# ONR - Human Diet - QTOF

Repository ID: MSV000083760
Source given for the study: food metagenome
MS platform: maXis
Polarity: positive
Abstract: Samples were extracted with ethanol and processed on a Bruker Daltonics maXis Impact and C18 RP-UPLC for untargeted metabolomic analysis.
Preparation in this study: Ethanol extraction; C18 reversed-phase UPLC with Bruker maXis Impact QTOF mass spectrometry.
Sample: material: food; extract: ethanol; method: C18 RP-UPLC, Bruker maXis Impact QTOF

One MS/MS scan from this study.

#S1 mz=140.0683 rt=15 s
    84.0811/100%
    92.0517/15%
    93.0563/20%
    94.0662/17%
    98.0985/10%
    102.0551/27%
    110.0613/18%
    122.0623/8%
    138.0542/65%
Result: Composition C5H11NNaO2+; not identified further. This ion alone may not settle the call.
